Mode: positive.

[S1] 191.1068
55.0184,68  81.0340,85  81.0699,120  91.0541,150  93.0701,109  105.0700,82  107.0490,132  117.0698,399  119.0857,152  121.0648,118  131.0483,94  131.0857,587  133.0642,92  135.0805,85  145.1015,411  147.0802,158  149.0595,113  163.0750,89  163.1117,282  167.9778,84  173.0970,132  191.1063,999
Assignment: The ion is C12H15O2+. A better scan would help confirm this. Retention 3.1 min.
Annotated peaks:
  55.0184 = C3H3O+ (loss of C9H12O)
  81.0340 = C5H5O+ (loss of C7H10O)
  81.0699 = C6H9+ (loss of C6H6O2)
  91.0541 = C7H7+ (loss of C5H8O2)
  93.0701 = C7H9+ (loss of C5H6O2)
  105.0700 = C8H9+ (loss of C4H6O2)
  107.0490 = C7H7O+ (loss of C5H8O)
  117.0698 = C9H9+ (loss of C3H6O2)
  119.0857 = C9H11+ (loss of C3H4O2)
  121.0648 = C8H9O+ (loss of C4H6O)
  131.0483 = C9H7O+ (loss of C3H8O)
  131.0857 = C10H11+ (loss of C2H4O2)
  133.0642 = C9H9O+ (loss of C3H6O)
  135.0805 = C9H11O+ (loss of C3H4O)
  145.1015 = C11H13+ (loss of CH2O2)
  147.0802 = C10H11O+ (loss of C2H4O)
  149.0595 = C9H9O2+ (loss of C3H6)
  163.0750 = C10H11O2+ (loss of C2H4)
  163.1117 = C11H15O+ (loss of CO)
  173.0970 = C12H13O+ (loss of H2O)
  191.1063 = precursor

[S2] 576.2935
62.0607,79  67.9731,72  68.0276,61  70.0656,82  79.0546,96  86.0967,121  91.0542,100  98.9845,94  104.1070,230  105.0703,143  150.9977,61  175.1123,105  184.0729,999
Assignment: Formula candidates: C27H47NO10P+, score 0.70; C29H47KNO8+, score 0.15; C32H43NNaO7+, score 0.14. The first would be C27H46NO10P as [M+H]+. Under C27H47NO10P+: fragments: 184.0729 C5H15NO4P+, 175.1123 C12H15O+, 105.0703 C8H9+, 104.1070 C5H14NO+, 98.9845 H4O4P+, 91.0542 C7H7+, 86.0967 C5H12N+, 79.0546 C6H7+, 70.0656 C4H8N+, 62.0607 C2H8NO+. Retention 4.0 min.

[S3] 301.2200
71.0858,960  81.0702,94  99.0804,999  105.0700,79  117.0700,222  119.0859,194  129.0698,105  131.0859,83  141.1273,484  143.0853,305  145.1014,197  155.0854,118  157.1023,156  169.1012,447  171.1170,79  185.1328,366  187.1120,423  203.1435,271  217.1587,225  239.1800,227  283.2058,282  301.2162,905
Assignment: Low-mass fragments fit 141.1273 C9H17O+, 99.0804 C6H11O+, 81.0702 C6H9+, 71.0858 C5H11+. Retention 7.5 min.

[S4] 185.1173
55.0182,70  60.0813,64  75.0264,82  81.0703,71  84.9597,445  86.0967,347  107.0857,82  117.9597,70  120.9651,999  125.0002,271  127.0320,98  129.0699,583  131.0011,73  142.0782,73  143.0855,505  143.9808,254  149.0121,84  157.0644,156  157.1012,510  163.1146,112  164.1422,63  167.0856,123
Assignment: Low-mass fragments fit 107.0857 C8H11+, 81.0703 C6H9+, 60.0813 C3H10N+, 55.0182 C3H3O+. Retention 4.1 min.

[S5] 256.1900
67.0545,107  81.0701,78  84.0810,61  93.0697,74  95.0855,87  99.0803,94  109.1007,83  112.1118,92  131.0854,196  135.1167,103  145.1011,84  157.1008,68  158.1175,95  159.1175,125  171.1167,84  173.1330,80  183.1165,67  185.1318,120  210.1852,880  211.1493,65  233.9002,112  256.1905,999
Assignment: C14H26NO3+; most likely C14H25NO3 as [M+H]+. No structure assigned. Retention 5.3 min.
Annotated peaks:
  67.0545 = C5H7+ (loss of C9H19NO3)
  81.0701 = C6H9+ (loss of C8H17NO3)
  84.0810 = C5H10N+ (loss of C9H16O3)
  93.0697 = C7H9+ (loss of C7H17NO3)
  95.0855 = C7H11+ (loss of C7H15NO3)
  99.0803 = C6H11O+ (loss of C8H15NO2)
  109.1007 = C8H13+ (loss of C6H13NO3)
  112.1118 = C7H14N+ (loss of C7H12O3)
  131.0854 = C10H11+ (loss of C4H15NO3)
  135.1167 = C10H15+ (loss of C4H11NO3)
  145.1011 = C11H13+ (loss of C3H13NO3)
  157.1008 = C12H13+ (loss of C2H13NO3)
  158.1175 = C8H16NO2+ (loss of C6H10O)
  159.1175 = C12H15+ (loss of C2H11NO3)
  171.1167 = C13H15+ (loss of CH11NO3)
  173.1330 = C13H17+ (loss of CH9NO3)
  185.1318 = C14H17+ (loss of H9NO3)
  210.1852 = C13H24NO+ (loss of CH2O2)
  256.1905 = precursor

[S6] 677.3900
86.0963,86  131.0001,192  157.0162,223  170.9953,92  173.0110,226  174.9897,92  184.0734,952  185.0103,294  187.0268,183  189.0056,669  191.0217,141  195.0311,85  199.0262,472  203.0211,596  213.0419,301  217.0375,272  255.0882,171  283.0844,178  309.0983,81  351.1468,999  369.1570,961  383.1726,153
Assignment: Low-mass fragments fit 86.0963 C5H12N+. Retention 6.6 min.

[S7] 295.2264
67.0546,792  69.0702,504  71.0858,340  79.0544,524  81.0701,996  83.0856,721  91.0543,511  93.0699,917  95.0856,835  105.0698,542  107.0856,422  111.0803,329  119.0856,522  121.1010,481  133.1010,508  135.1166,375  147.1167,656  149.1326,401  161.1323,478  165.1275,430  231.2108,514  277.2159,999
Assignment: C18H31O3+; most likely C18H30O3 as [M+H]+. No structure assigned. Class: Fatty Acyls. Retention 6.8 min.
Annotated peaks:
  67.0546 = C5H7+
  69.0702 = C5H9+
  71.0858 = C5H11+
  79.0544 = C6H7+
  81.0701 = C6H9+
  83.0856 = C6H11+
  91.0543 = C7H7+
  93.0699 = C7H9+
  95.0856 = C7H11+
  105.0698 = C8H9+ (loss of C10H22O3)
  107.0856 = C8H11+ (loss of C10H20O3)
  111.0803 = C7H11O+ (loss of C11H20O2)
  119.0856 = C9H11+ (loss of C9H20O3)
  121.1010 = C9H13+ (loss of C9H18O3)
  133.1010 = C10H13+ (loss of C8H18O3)
  135.1166 = C10H15+ (loss of C8H16O3)
  147.1167 = C11H15+ (loss of C7H16O3)
  149.1326 = C11H17+ (loss of C7H14O3)
  161.1323 = C12H17+ (loss of C6H14O3)
  165.1275 = C11H17O+ (loss of C7H14O2)
  231.2108 = C17H27+ (loss of CH2O2 + H2O)
  277.2159 = C18H29O2+ (loss of H2O)

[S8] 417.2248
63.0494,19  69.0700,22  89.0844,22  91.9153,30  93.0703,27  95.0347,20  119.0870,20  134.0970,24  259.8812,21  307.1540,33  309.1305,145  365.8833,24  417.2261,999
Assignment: Best ion formula, uncertain: C22H34NaO6+. A better scan would help confirm this. Retention 4.9 min.
Annotated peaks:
  69.0700 = C5H9+
  93.0703 = C7H9+
  95.0347 = C2H7O4+
  307.1540 = C17H23O5+ (loss of C5H11NaO)
  309.1305 = C14H22NaO6+ (loss of C8H12)
  417.2261 = precursor

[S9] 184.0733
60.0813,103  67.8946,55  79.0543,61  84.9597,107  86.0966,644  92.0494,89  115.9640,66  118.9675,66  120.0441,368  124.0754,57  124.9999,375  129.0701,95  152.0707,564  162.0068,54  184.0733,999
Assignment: The ion is C5H15NO4P+. Retention 2.9 min.

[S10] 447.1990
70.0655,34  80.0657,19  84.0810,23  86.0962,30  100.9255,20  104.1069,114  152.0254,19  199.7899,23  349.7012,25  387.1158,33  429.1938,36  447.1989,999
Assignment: Low-mass fragments fit 104.1069 C5H14NO+, 86.0962 C5H12N+, 84.0810 C5H10N+, 70.0655 C4H8N+. Retention 3.0 min.

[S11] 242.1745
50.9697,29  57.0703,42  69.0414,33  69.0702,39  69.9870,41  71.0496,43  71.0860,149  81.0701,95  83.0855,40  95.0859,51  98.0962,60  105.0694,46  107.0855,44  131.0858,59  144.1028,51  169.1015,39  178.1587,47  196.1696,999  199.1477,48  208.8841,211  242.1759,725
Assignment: C13H24NO3+; most likely C13H23NO3 as [M+H]+. No structure assigned. Retention 4.9 min.
Annotated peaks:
  57.0703 = C4H9+ (loss of C9H15NO3)
  71.0496 = C4H7O+ (loss of C9H17NO2)
  71.0860 = C5H11+ (loss of C8H13NO3)
  81.0701 = C6H9+ (loss of C7H15NO3)
  83.0855 = C6H11+ (loss of C7H13NO3)
  95.0859 = C7H11+ (loss of C6H13NO3)
  98.0962 = C6H12N+ (loss of C7H12O3)
  105.0694 = C8H9+ (loss of C5H15NO3)
  107.0855 = C8H11+ (loss of C5H13NO3)
  131.0858 = C10H11+ (loss of C3H13NO3)
  144.1028 = C7H14NO2+ (loss of C6H10O)
  178.1587 = C12H20N+ (loss of CH2O2 + H2O)
  196.1696 = C12H22NO+ (loss of CH2O2)
  242.1759 = precursor
Structure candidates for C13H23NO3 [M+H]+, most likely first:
  1-(2,3-dimethylbutanoylamino)cyclohexane-1-carboxylic acid, CC(C)C(C)C(=O)NC1(C(=O)O)CCCCC1 19%
  1-(hexanoylamino)cyclohexane-1-carboxylic acid, CCCCCC(=O)NC1(C(=O)O)CCCCC1 15%
  1-(4-methylpentanoylamino)cyclohexane-1-carboxylic acid, CC(C)CCC(=O)NC1(C(=O)O)CCCCC1 6%
  1-(3-methylpentanoylamino)cyclohexane-1-carboxylic acid, CCC(C)CC(=O)NC1(C(=O)O)CCCCC1 4%
  not listed 56%

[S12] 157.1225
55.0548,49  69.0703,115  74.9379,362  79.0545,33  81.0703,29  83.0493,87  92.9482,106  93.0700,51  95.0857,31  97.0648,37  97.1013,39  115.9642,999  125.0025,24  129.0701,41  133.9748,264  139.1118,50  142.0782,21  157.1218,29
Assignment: Low-mass fragments fit 83.0493 C5H7O+, 69.0703 C5H9+. Retention 4.0 min.

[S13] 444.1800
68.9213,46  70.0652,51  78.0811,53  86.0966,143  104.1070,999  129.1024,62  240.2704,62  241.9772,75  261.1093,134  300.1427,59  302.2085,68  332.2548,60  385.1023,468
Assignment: C19H30N3O7S+; most likely C19H29N3O7S as [M+H]+. No structure assigned. Class: Carboxylic acids and derivatives. A better scan would help confirm this. Retention 2.6 min.
Annotated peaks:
  70.0652 = C4H8N+
  86.0966 = C5H12N+
  104.1070 = C5H14NO+
  129.1024 = C6H13N2O+
  300.1427 = C18H22NOS+ (loss of CH8N2O6)
Structure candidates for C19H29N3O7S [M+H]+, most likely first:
  CCCCC=CC=CC(=O)NC(CCC(=O)NC(CS)C(=O)NCC(=O)O)C(=O)O (in silico) 15%
  not listed 85%

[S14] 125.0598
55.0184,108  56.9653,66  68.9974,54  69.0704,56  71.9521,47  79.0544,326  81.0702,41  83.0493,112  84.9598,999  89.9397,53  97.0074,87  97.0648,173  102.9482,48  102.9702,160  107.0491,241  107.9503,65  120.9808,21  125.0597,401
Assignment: Best ion formula, uncertain: C7H9O2+. Retention 2.4 min.

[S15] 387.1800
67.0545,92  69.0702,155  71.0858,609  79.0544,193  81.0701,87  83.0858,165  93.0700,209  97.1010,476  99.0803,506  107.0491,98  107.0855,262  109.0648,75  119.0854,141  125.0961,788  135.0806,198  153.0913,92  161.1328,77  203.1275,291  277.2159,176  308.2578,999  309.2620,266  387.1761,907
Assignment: Low-mass fragments fit 161.1328 C12H17+, 153.0913 C9H13O2+, 135.0806 C9H11O+, 125.0961 C8H13O+, 119.0854 C9H11+, 109.0648 C7H9O+, 107.0855 C8H11+, 107.0491 C7H7O+, 99.0803 C6H11O+, 97.1010 C7H13+, 93.0700 C7H9+, 83.0858 C6H11+, 81.0701 C6H9+, 79.0544 C6H7+, 71.0858 C5H11+, 69.0702 C5H9+, 67.0545 C5H7+. Retention 4.6 min.

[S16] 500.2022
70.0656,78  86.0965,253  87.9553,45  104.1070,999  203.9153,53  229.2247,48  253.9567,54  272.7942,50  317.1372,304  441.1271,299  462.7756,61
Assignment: Low-mass fragments fit 104.1070 C5H14NO+, 86.0965 C5H12N+, 70.0656 C4H8N+. Retention 2.8 min.

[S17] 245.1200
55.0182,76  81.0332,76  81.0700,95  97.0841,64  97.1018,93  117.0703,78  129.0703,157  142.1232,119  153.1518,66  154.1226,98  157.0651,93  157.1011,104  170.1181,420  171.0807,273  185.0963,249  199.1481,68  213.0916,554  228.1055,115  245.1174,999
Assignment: Low-mass fragments fit 170.1181 C9H16NO2+, 97.1018 C7H13+, 81.0700 C6H9+, 81.0332 C5H5O+, 55.0182 C3H3O+. Retention 4.1 min.

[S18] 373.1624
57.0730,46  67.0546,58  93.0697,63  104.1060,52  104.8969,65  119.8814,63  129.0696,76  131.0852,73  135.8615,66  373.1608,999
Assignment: Best ion formula, uncertain: C19H26NaO6+. Retention 3.7 min.

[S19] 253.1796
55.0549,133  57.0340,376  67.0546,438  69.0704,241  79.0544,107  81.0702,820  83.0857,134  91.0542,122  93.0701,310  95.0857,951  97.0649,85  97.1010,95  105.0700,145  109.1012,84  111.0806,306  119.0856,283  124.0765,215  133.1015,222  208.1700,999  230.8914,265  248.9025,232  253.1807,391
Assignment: The ion is C15H25O3+. Retention 5.1 min.
Annotated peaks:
  55.0549 = C4H7+ (loss of C11H18O3)
  57.0340 = C3H5O+ (loss of C12H20O2)
  67.0546 = C5H7+ (loss of C10H18O3)
  69.0704 = C5H9+ (loss of C10H16O3)
  79.0544 = C6H7+ (loss of C9H18O3)
  81.0702 = C6H9+ (loss of C9H16O3)
  83.0857 = C6H11+ (loss of C9H14O3)
  91.0542 = C7H7+ (loss of C8H18O3)
  93.0701 = C7H9+ (loss of C8H16O3)
  95.0857 = C7H11+ (loss of C8H14O3)
  97.0649 = C6H9O+ (loss of C9H16O2)
  97.1010 = C7H13+ (loss of C8H12O3)
  105.0700 = C8H9+ (loss of C7H16O3)
  109.1012 = C8H13+ (loss of C7H12O3)
  111.0806 = C7H11O+ (loss of C8H14O2)
  119.0856 = C9H11+ (loss of C6H14O3)
  133.1015 = C10H13+ (loss of C5H12O3)
  253.1807 = precursor

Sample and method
Sample origin: Mus musculus
Instrument: Q Exactive
Preparation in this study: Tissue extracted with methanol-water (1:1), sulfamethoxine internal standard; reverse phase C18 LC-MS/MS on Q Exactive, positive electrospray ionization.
Material: kidney
Extract: methanol-water (1:1)
Method: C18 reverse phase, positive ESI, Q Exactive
Sex: female
Project: ABX 3D Mouse Plates 17-21
MassIVE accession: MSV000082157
